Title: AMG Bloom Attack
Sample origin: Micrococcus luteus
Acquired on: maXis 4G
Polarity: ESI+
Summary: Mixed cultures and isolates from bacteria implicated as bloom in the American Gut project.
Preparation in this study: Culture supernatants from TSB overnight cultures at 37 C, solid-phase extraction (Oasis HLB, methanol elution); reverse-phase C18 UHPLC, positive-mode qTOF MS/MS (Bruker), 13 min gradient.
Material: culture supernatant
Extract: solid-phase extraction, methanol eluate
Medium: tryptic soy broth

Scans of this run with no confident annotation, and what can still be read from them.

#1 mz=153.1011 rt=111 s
94.0508 | 47; 108.0671 | 35
108.0798 | 47 <C7H10N+ loss of CH3NO>; 110.0859 | 39
112.0372 | 49; 119.0625 | 84
122.0836 | 109; 123.0624 | 20
123.0904 | 500 <C7H11N2+ loss of CH2O>; 124.0373 | 52
124.0929 | 39; 128.1053 | 27
134.0592 | 49; 134.0796 | 35
135.0901 | 583 <C8H11N2+ loss of H2O>; 153.1030 | 999 <C8H13N2O+ (precursor)>
Identity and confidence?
C8H13N2O+; most likely C8H12N2O as [M+H]+. No structure assigned. This scan alone may not settle the call. (p = 0.84).
Ranked candidates for C8H12N2O [M+H]+: 28% 2-(3,6-dimethylpyrazin-2-yl)ethanol, Cc1cnc(C)c(CCO)n1 | 6% 2-(5,6-dimethylpyrazin-2-yl)ethanol, Cc1ncc(CCO)nc1C | 5% Cc1cnc(CCO)c(C)n1 (in silico) | 61% none of these

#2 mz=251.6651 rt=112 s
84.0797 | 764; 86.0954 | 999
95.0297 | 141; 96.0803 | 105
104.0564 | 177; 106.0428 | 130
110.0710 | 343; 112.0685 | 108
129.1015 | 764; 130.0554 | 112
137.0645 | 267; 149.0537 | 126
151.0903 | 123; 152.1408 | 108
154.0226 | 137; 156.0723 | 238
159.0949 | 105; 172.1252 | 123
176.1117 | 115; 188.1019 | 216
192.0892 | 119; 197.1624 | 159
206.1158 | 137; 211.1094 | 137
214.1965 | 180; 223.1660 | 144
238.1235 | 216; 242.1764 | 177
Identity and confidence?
No formula scored well. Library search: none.

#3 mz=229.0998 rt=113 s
84.0423 | 18; 86.0942 | 12
104.0522 | 11; 125.0694 | 291 <C6H9N2O+>
126.0743 | 14; 129.1005 | 13
153.0647 | 16; 153.1010 | 107 <C8H13N2O+ loss of C2H4OS>
181.0964 | 999 <C9H13N2O2+ loss of CH4S>; 182.0993 | 84
229.0999 | 391 <C10H17N2O2S+ (precursor)>
Best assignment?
Tentatively cyclo(methionylpropyl), CSCCC1NC(=O)C2CCCN2C1=O or a related isomer (C10H16N2O2S, [M+H]+). (p = 0.60).
Ranked candidates for C10H16N2O2S [M+H]+: 60% cyclo(methionylpropyl), CSCCC1NC(=O)C2CCCN2C1=O | 40% none of these
